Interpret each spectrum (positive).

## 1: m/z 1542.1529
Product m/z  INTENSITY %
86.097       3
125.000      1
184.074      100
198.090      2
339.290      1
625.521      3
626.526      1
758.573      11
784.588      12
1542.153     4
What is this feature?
Likely the lipid PC 34:1 (C42H82NO8P, [2M+Na]+). This ion alone may not settle the call. RT = 9.5 min Collision energy 25.

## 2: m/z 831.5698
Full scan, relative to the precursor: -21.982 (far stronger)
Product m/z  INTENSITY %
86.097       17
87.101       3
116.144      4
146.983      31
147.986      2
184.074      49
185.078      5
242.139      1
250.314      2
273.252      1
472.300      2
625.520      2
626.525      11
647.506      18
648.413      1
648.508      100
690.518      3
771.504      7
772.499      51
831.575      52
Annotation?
Precursor loses C3H9N to 772.499. By mass alone: 86.097 C5H12N+. No confident formula. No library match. RT = 9.6 min Collision energy 25.

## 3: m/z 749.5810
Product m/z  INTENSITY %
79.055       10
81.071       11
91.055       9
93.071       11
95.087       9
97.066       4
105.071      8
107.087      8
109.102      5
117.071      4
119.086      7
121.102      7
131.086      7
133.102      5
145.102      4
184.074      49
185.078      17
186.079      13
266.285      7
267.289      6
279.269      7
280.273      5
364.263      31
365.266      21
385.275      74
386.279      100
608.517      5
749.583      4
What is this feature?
By mass alone: 133.102 C10H13+, 131.086 C10H11+, 121.102 C9H13+, 119.086 C9H11+, 107.087 C8H11+, 105.071 C8H9+, 95.087 C7H11+, 93.071 C7H9+, 91.055 C7H7+, 81.071 C6H9+, 79.055 C6H7+. No confident formula. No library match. The spectrum may be mixed. RT = 9.6 min Collision energy 25.

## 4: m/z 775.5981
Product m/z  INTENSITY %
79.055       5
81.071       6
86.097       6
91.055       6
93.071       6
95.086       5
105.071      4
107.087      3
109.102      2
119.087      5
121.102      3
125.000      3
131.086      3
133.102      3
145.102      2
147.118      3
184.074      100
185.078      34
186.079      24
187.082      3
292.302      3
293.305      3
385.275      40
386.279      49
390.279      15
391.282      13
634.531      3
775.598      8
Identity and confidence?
By mass alone: 93.071 C7H9+, 91.055 C7H7+, 86.097 C5H12N+, 81.071 C6H9+. No confident formula. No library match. The spectrum may be mixed. RT = 9.7 min Collision energy 25.

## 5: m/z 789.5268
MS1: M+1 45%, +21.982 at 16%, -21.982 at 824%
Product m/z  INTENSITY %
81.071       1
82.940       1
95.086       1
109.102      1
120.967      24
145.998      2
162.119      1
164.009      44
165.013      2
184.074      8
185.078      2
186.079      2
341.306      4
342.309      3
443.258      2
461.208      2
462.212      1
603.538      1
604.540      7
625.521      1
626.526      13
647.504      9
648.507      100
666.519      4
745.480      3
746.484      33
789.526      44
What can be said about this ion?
Best ion formula, uncertain: C43H76NNaO8P+. Likely class: Glycerophospholipids. What was isolated is the M+1 isotope of that ion. RT = 9.8 min Collision energy 25.

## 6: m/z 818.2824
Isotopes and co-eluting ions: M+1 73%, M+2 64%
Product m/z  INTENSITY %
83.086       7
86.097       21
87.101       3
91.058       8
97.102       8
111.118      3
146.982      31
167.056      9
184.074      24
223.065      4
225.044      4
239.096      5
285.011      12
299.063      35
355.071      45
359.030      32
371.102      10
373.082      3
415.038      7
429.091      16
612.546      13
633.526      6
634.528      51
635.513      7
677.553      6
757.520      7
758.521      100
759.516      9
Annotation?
By mass alone: 97.102 C7H13+, 86.097 C5H12N+, 83.086 C6H11+. No confident formula. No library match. RT = 9.8 min Collision energy 25.

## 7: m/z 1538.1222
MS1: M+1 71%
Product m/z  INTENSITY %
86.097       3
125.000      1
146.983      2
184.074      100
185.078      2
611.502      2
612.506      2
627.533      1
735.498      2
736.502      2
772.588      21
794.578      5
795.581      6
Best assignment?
[2M+Na]+ of PC 34:2, C42H80NO8P. This ion alone may not settle the call. RT = 9.9 min Collision energy 25.

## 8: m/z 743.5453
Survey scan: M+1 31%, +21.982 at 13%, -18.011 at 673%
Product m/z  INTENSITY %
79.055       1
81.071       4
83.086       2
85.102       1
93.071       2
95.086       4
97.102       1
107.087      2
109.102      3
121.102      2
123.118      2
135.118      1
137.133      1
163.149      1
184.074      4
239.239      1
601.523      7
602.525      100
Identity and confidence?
Composition C41H77NO8P+; not identified further. Likely class: Glycerophospholipids. What was isolated is the M+1 isotope of that ion. RT = 10.0 min Collision energy 25.

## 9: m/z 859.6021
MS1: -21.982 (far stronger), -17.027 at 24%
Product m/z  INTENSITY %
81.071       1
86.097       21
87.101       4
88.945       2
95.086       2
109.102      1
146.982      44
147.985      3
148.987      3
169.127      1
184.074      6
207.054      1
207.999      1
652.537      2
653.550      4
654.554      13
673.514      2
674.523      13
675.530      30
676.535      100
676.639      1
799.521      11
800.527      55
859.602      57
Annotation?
Best ion formula, uncertain: C49H84N2O8P+. This ion alone may not settle the call. RT = 10.0 min Collision energy 25.
Peaks: 86.097: C5H12N+; 184.074: C5H15NO4P+; 799.521: C46H74NO8P+•; 800.527: C46H75NO8P+ (C3H9N lost); 859.602: C49H84N2O8P+ (precursor)

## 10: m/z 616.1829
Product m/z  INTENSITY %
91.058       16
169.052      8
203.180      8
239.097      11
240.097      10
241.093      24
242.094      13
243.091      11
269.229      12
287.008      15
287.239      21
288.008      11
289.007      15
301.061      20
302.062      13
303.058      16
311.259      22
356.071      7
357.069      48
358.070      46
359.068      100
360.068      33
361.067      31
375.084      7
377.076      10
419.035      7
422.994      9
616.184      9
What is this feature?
By mass alone: 169.052 C9H5N4+. No confident formula. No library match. RT = 10.2 min Collision energy 25.

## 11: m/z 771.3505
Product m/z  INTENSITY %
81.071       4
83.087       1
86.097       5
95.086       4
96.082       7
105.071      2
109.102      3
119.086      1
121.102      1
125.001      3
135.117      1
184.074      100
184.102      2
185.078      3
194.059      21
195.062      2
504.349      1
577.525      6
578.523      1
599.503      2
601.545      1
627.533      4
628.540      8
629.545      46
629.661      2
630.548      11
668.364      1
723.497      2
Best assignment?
By mass alone: 96.082 C6H10N+, 86.097 C5H12N+. No confident formula. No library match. RT = 10.2 min Collision energy 25.

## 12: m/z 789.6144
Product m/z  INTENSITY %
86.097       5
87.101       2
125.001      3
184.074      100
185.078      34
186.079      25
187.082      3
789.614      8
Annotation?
Best ion formula, uncertain: C43H86N2O8P+. This ion alone may not settle the call. RT = 10.2 min Collision energy 25.
Peaks: 86.097: C5H12N+; 184.074: C5H15NO4P+; 789.614: C43H86N2O8P+ (precursor)

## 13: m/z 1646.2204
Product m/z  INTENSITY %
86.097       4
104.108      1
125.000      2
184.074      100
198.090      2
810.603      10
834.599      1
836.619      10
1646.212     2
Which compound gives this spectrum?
A weak lead: PC 38:3, C46H86NO8P, [2M+Na]+. This ion alone may not settle the call. RT = 10.3 min Collision energy 25.
Peaks: 86.097: C5H12N+; 184.074: C10H11NNaO+; 1646.212: C92H172N2NaO16P2+ (precursor)

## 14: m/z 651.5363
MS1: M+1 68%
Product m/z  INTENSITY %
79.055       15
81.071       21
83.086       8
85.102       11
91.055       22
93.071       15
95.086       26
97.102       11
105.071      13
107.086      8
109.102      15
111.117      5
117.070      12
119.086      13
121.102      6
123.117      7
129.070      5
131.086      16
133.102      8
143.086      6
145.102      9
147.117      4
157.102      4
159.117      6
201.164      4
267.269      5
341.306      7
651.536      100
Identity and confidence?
By mass alone: 133.102 C10H13+, 131.086 C10H11+, 129.070 C10H9+, 123.117 C9H15+, 121.102 C9H13+, 119.086 C9H11+, 117.070 C9H9+, 111.117 C8H15+, 109.102 C8H13+, 107.086 C8H11+, 105.071 C8H9+, 97.102 C7H13+, 95.086 C7H11+, 93.071 C7H9+, 91.055 C7H7+, 85.102 C6H13+, 83.086 C6H11+, 81.071 C6H9+, 79.055 C6H7+. Formula candidates: C43H71O4+, score 0.41; C35H75N2O6S+, score 0.08. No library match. RT = 10.3 min Collision energy 25.

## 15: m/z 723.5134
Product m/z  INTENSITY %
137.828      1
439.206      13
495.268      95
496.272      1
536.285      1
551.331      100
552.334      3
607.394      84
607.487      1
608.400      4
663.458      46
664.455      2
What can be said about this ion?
Formula candidates: C47H67N2O4+, score 0.25. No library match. RT = 10.5 min Collision energy 25.

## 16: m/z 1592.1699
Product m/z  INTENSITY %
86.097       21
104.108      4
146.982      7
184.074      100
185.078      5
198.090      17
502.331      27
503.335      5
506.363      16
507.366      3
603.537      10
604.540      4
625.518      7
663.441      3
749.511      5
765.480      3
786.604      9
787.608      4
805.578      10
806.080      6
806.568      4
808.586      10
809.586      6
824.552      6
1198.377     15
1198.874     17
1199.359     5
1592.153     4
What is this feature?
Likely the lipid PE 40:4 (C45H82NO8P, [2M+H]+). This ion alone may not settle the call. RT = 10.5 min Collision energy 25.
Peaks: 86.097: C5H12N+; 104.108: C5H14NO+; 184.074: C5H15NO4P+; 198.090: C6H17NO4P+; 506.363: C26H53NO6P+

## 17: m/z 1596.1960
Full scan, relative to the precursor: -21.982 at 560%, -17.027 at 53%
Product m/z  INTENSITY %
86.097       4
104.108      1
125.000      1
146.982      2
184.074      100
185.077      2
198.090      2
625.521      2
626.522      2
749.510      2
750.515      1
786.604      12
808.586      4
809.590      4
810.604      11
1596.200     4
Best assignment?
Best ion formula, uncertain: C90H169N2O16P2+. RT = 10.5 min Collision energy 25.
Peaks: 86.097: C5H12N+; 184.074: C5H15NO4P+; 1596.200: C90H169N2O16P2+ (precursor)

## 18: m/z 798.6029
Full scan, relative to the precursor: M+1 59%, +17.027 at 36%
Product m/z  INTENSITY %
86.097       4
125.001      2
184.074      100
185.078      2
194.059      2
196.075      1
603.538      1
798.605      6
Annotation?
Best ion formula, uncertain: C45H85NO8P+. Likely class: Glycerophospholipids. RT = 10.6 min Collision energy 25.
Peaks: 86.097: C5H12N+; 184.074: C5H15NO4P+; 798.605: C45H85NO8P+ (precursor)

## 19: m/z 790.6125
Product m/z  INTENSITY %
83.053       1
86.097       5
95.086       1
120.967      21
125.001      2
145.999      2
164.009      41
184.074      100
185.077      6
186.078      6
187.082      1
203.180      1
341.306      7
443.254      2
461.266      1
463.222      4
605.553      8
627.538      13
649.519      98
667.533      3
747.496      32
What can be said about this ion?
Best ion formula, uncertain: C45H86NNaO6P+. This ion alone may not settle the call. The spectrum may be mixed. RT = 10.6 min Collision energy 25.
Peaks: 86.097: C5H12N+; 164.009: C2H8NNaO4P+

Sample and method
MS platform: Thermo Q Exactive Plus Orbitrap
Run type: pooled QC
Method: positive mode, reversed phase C18
Run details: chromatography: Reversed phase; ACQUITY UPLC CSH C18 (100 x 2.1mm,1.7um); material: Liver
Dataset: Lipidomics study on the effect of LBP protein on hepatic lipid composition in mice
